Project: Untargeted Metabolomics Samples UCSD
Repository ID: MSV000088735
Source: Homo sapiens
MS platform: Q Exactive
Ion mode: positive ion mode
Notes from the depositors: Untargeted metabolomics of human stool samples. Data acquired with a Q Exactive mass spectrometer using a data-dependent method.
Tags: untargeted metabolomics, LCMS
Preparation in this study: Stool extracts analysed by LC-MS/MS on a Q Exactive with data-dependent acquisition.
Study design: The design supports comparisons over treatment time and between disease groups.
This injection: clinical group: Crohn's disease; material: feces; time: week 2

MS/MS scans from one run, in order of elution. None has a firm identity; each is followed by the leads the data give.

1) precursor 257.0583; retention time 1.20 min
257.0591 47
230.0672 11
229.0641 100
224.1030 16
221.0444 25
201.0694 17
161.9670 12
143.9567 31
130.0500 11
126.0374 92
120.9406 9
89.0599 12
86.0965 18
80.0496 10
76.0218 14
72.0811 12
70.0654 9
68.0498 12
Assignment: Neutral losses: CO to 229.0641. Small ions: 130.0500 C5H8NO3+, 89.0599 C4H9O2+, 80.0496 C5H6N+, 72.0811 C4H10N+, 70.0654 C4H8N+, 68.0498 C4H6N+.

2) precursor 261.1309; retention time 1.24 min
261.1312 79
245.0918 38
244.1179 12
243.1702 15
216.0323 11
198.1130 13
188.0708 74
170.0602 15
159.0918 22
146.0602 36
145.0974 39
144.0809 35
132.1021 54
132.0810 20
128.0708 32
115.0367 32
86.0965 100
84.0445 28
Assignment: Small ions: 145.0974 C6H13N2O2+, 132.1021 C6H14NO2+, 132.0810 C9H10N+, 128.0708 C6H10NO2+, 86.0965 C5H12N+, 84.0445 C4H6NO+. Commonly read as 86.0965 (leucine or isoleucine immonium), 84.0445 (glutamate or glutamine fragment), though other structures fit.

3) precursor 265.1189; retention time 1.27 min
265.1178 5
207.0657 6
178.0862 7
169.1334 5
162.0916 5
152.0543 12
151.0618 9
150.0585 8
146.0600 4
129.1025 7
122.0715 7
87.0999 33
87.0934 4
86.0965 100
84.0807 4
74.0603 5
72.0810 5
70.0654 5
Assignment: Small ions: 129.1025 C6H13N2O+, 122.0715 C6H8N3+, 86.0965 C5H12N+, 70.0654 C4H8N+. Commonly read as 86.0965 (leucine or isoleucine immonium), though other structures fit.

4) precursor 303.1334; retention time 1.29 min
303.1328 75 C16H19N2O4+ (precursor)
286.1273 21
285.1234 100 C16H17N2O3+
267.1131 11 C16H15N2O2+
225.1023 9 C14H13N2O+
204.0634 12
158.1178 8
146.0816 13 C6H12NO3+
120.0811 10 C8H10N+
116.0707 8 C5H10NO2+
111.1171 10 C8H15+
105.0702 21 C8H9+
100.0759 28 C5H10NO+
90.9766 34
86.0964 39 C5H12N+
84.0810 8 C5H10N+
72.0812 12 C4H10N+
70.0656 8 C4H8N+
Assignment: Likely formula C16H18N2O4 ([M+H]+, ion C16H19N2O4+). A better scan would help confirm this. Confidence 0.71.

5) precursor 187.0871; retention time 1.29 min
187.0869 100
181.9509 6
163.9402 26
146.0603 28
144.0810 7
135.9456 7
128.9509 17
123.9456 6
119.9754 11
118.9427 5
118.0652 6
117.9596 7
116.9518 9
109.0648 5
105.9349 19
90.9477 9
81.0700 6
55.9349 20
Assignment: Ion formula probably C11H11N2O+. Another ion of the same compound would help confirm this.

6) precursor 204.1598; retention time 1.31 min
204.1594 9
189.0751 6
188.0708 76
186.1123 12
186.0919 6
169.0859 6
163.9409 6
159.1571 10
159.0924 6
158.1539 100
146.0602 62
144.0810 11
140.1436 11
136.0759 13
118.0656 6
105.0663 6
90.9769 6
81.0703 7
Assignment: Likely formula C10H21NO3 ([M+H]+, ion C10H22NO3+). Much of the strong signal is not assigned to this ion.

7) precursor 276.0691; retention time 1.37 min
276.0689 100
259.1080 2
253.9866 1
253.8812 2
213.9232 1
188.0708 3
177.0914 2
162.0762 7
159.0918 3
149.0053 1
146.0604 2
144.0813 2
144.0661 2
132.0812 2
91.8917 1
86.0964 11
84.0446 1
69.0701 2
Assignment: Small ions: 162.0762 C6H12NO4+, 144.0813 C10H10N+, 144.0661 C6H10NO3+, 132.0812 C9H10N+, 84.0446 C4H6NO+, 69.0701 C5H9+.

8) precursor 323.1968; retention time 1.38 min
323.1963 100 C17H27N2O4+ (precursor)
196.2232 6
184.2141 7
165.1223 6
156.8405 6
139.9366 6
130.0864 50 C6H12NO2+
129.1022 7 C6H13N2O+
120.0809 10 C8H10N+
110.0603 21 C6H8NO+
102.0914 14 C5H12NO+
93.9108 5
91.8914 9
86.0965 13 C5H12N+
84.0808 36 C5H10N+
74.0602 6 C3H8NO+
70.0654 12 C4H8N+
57.0703 7 C4H9+
Assignment: Ion formula probably C17H27N2O4+. Confidence 0.73.

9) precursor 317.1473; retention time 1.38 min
317.1470 100 C15H22N2NaO4+ (precursor)
301.1186 25
299.1021 22
229.1545 42 C11H21N2O3+
219.1337 13 C9H19N2O4+
204.0633 40 C9H11NNaO3+
201.1234 17 C9H17N2O3+
199.1808 20
185.0923 22 C8H13N2O3+
173.1286 17 C8H17N2O2+
157.1337 17 C8H17N2O+
157.0973 30 C7H13N2O2+
134.0814 13 C5H12NO3+
86.0964 97 C5H12N+
84.0808 27 C5H10N+
72.0809 41 C4H10N+
70.0654 58 C4H8N+
60.0448 14 C2H6NO+
Assignment: [M+Na]+ of C15H22N2O4; a weak lead is H-Leu-Tyr-OH, CC(C)CC(N)C(=O)NC(Cc1ccc(O)cc1)C(=O)O or something close to it. Likely class: Carboxylic acids and derivatives. Confidence 0.66.

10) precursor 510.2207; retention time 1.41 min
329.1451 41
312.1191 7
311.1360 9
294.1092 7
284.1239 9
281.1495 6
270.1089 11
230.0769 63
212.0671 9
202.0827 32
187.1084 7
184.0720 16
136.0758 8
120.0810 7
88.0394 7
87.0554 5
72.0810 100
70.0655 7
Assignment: Small ions: 136.0758 C8H10NO+, 120.0810 C8H10N+, 88.0394 C3H6NO2+, 87.0554 C3H7N2O+, 72.0810 C4H10N+, 70.0655 C4H8N+.

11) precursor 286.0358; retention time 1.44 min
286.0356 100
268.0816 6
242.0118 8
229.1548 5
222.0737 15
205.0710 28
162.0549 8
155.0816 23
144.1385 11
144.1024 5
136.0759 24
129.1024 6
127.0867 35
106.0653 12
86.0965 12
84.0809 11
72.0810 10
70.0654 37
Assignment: Small ions: 84.0809 C5H10N+, 72.0810 C4H10N+, 70.0654 C4H8N+. Commonly read as 84.0809 (lysine or pipecolate immonium), 70.0654 (proline immonium), though other structures fit.

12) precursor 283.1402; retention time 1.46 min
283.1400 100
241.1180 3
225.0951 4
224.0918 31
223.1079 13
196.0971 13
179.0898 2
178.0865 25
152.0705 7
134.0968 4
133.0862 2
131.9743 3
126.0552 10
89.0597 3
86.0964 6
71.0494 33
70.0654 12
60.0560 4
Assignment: Ranked ion formulas (unconfirmed): C12H19N4O4+, score 0.64. If right, neutral C12H18N4O4, [M+H]+. Under C12H19N4O4+: peaks explained: 241.1180 C11H17N2O4+, 224.0918 C11H14NO4+, 223.1079 C11H15N2O3+, 196.0971 C10H14NO3+, 178.0865 C10H12NO2+, 152.0705 C8H10NO2+, 134.0968 C9H12N+, 133.0862 C6H13O3+, 126.0552 C6H8NO2+, 89.0597 C4H9O2+, 86.0964 C5H12N+, 71.0494 C4H7O+, 70.0654 C4H8N+.

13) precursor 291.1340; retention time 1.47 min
291.1336 100 C15H19N2O4+ (precursor)
274.0377 11
260.0217 7
256.0269 9
206.1014 4
205.0973 17 C11H13N2O2+
185.2330 3
152.8522 3
146.0811 3 C6H12NO3+
136.0762 5 C8H10NO+
129.1022 3 C6H13N2O+
123.0442 3 C7H7O2+
120.0811 7 C8H10N+
91.8917 4
87.0440 6 C4H7O2+
86.0964 11 C5H12N+
72.0810 5 C4H10N+
70.0654 7 C4H8N+
Assignment: Ion formula probably C15H19N2O4+. Confidence 0.55.

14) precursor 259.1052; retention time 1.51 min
259.1051 100 C12H16N2NaO3+ (precursor)
237.9082 17
232.0717 50
217.0646 10
207.1382 7
203.1921 6
196.0972 9 C10H14NO3+
188.0707 38 C11H10NO2+
154.1225 7 C9H16NO+
151.0756 8 C9H11O2+
146.0601 24 C9H8NO+
135.9548 6
133.0650 11 C9H9O+
125.0711 15 C6H9N2O+
122.0598 8 C7H8NO+
86.0964 22 C5H12N+
83.1177 7
70.0654 9 C4H8N+
Assignment: Likely formula C12H16N2O3 ([M+Na]+, ion C12H16N2NaO3+). Likely class: Carboxylic acids and derivatives. Another ion of the same compound would help confirm this. Confidence 0.92.

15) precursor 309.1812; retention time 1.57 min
309.1809 100 C16H25N2O4+ (precursor)
292.2028 5
272.9935 5
218.0641 6
189.0533 5
177.0664 6 C9H9N2O2+
175.0347 11
143.1425 5 C9H19O+
138.1284 5 C9H16N+
130.0864 23 C6H12NO2+
125.8954 5
120.0810 11 C8H10N+
98.1273 5
91.8912 8
86.0964 10 C5H12N+
84.0808 28 C5H10N+
67.9924 5
67.0441 5
Assignment: Likely formula C16H24N2O4 ([M+H]+, ion C16H25N2O4+). Confidence 0.70.

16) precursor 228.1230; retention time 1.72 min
228.1232 5 C11H18NO4+ (precursor)
211.1161 10
211.0873 11
210.1126 100 C11H16NO3+
210.0222 6
200.1183 10
184.0959 5
183.0919 15
171.0919 7
163.9402 10
132.0809 14 C9H10N+
129.9958 5
116.0707 5 C5H10NO2+
110.0602 16 C6H8NO+
101.0597 13 C5H9O2+
86.0965 12 C5H12N+
72.0811 9 C4H10N+
55.0547 5 C4H7+
Assignment: Likely formula C11H17NO4 ([M+H]+, ion C11H18NO4+). Confidence 0.87.

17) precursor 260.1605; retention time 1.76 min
243.1335 34 C11H19N2O4+
226.1072 100
201.1236 54 C9H17N2O3+
200.1398 56 C9H18N3O2+
183.1131 14 C9H15N2O2+
167.0896 15
166.0861 98 C9H12NO2+
146.1178 40 C7H16NO2+
141.1025 80 C7H13N2O+
136.0760 21 C8H10NO+
107.0492 12 C7H7O+
98.0600 16 C5H8NO+
98.0236 17 C4H4NO2+
87.0553 24 C3H7N2O+
86.0965 81 C5H12N+
84.0808 14 C5H10N+
70.0654 23 C4H8N+
69.0701 20 C5H9+
Assignment: Likely formula C11H21N3O4 ([M+H]+, ion C11H22N3O4+). Likely class: Carboxylic acids and derivatives. Confidence 0.98.
Structure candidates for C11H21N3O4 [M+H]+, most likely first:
CCC(C)C(NC(=O)C(N)CC(N)=O)C(=O)OC (in silico) (0.10)
other (0.90)

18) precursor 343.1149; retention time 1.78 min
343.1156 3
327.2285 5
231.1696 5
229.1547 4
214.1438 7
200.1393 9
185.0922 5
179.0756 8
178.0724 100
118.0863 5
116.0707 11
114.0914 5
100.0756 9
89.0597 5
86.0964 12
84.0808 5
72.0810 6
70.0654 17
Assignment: Small ions: 116.0707 C5H10NO2+, 114.0914 C6H12NO+, 100.0756 C5H10NO+, 89.0597 C4H9O2+, 86.0964 C5H12N+, 72.0810 C4H10N+, 70.0654 C4H8N+. Commonly read as 70.0654 (proline immonium), though other structures fit. Ranked ion formulas (unconfirmed): C15H23N2O3S2+, score 0.10.

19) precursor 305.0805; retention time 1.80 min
289.1187 25
287.0695 68 C11H15N2O5S+
253.8805 10
241.0641 27 C10H13N2O3S+
184.0429 100 C8H10NO2S+
160.0967 14
159.0918 31 C10H11N2+
158.0270 12 C6H8NO2S+
138.0373 15 C7H8NS+
136.0760 27 C8H10NO+
132.0810 14 C9H10N+
130.0653 17 C9H8N+
111.1170 15 C8H15+
90.9766 50
86.0965 21 C5H12N+
72.0810 17 C4H10N+
70.0654 16 C4H8N+
60.0448 10 C2H6NO+
Assignment: Ion formula probably C11H17N2O6S+. Confidence 0.54.

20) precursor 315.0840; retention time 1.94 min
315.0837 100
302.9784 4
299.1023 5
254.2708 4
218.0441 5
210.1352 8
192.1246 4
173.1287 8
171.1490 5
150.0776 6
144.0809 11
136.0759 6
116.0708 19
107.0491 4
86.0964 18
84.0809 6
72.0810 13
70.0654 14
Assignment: Small ions: 173.1287 C8H17N2O2+, 150.0776 C6H8N5+, 144.0809 C10H10N+, 136.0759 C8H10NO+, 116.0708 C5H10NO2+, 107.0491 C7H7O+, 86.0964 C5H12N+, 84.0809 C5H10N+, 72.0810 C4H10N+, 70.0654 C4H8N+. Commonly read as 136.0759 (tyrosine immonium), 86.0964 (leucine or isoleucine immonium), 84.0809 (lysine or pipecolate immonium), though other structures fit.

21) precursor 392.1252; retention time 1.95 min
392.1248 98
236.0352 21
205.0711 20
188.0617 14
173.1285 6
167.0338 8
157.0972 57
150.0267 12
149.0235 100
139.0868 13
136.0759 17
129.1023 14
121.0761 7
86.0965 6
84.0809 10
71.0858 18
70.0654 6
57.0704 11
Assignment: Small ions: 173.1285 C8H17N2O2+, 157.0972 C7H13N2O2+, 139.0868 C7H11N2O+, 136.0759 C8H10NO+, 129.1023 C6H13N2O+, 121.0761 C7H9N2+, 86.0965 C5H12N+, 84.0809 C5H10N+, 71.0858 C5H11+, 70.0654 C4H8N+, 57.0704 C4H9+. Commonly read as 136.0759 (tyrosine immonium), though other structures fit. Ranked ion formulas (unconfirmed): C16H21F3N3O3S+, score 0.21; C16H23N3NaO5S+, score 0.12.

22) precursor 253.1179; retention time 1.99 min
253.1170 3 C12H17N2O4+ (precursor)
237.1356 3
209.0639 6
208.0967 5 C11H14NO3+
208.0606 44 C10H10NO4+
207.1496 2
192.1017 9 C11H14NO2+
191.0535 4
190.0501 36 C10H8NO3+
164.0706 2
163.0582 12
162.0549 100 C9H8NO2+
137.0601 4 C8H9O2+
129.1024 4 C6H13N2O+
110.0714 5
87.0441 5 C4H7O2+
86.0965 5 C5H12N+
84.0808 6 C5H10N+
Assignment: Likely formula C12H13NO4 ([M+NH4]+, ion C12H17N2O4+). Confidence 0.83.

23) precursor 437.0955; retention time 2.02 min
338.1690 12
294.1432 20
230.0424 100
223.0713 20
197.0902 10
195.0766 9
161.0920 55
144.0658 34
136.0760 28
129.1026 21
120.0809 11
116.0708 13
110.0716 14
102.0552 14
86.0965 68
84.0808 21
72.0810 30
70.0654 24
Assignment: Ranked ion formulas (unconfirmed): C15H22N2O11P+, score 0.81. If right, neutral C15H21N2O11P, [M+H]+. Under C15H22N2O11P+: fragments: 230.0424 C5H13NO7P+, 223.0713 C10H11N2O4+, 195.0766 C9H11N2O3+, 161.0920 C6H13N2O3+, 144.0658 C6H10NO3+, 136.0760 C8H10NO+, 129.1026 C6H13N2O+, 120.0809 C8H10N+, 116.0708 C5H10NO2+, 102.0552 C4H8NO2+, 86.0965 C5H12N+, 84.0808 C5H10N+, 72.0810 C4H10N+, 70.0654 C4H8N+.

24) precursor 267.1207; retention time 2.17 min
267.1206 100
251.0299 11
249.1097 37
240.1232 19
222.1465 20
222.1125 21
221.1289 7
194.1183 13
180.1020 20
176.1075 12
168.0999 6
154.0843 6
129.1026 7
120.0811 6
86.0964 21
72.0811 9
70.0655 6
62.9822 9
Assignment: Neutral losses: H2O to 249.1097. Small ions: 129.1026 C6H13N2O+, 120.0811 C8H10N+, 86.0964 C5H12N+, 72.0811 C4H10N+, 70.0655 C4H8N+. Commonly read as 120.0811 (phenylalanine immonium), 86.0964 (leucine or isoleucine immonium), 70.0655 (proline immonium), though other structures fit.

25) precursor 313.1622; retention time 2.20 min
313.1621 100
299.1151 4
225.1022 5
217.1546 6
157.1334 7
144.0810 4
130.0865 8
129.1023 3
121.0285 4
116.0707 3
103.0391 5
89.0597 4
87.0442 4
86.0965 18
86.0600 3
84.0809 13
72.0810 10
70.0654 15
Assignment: Small ions: 157.1334 C8H17N2O+, 144.0810 C10H10N+, 130.0865 C6H12NO2+, 129.1023 C6H13N2O+, 116.0707 C5H10NO2+, 103.0391 C4H7O3+, 89.0597 C4H9O2+, 87.0442 C4H7O2+, 86.0965 C5H12N+, 86.0600 C4H8NO+, 84.0809 C5H10N+, 72.0810 C4H10N+, 70.0654 C4H8N+. Commonly read as 89.0597 (polyethylene glycol unit), 86.0965 (leucine or isoleucine immonium), 84.0809 (lysine or pipecolate immonium), though other structures fit. Ranked ion formulas (unconfirmed): C12H21N6O4+, score 0.21.
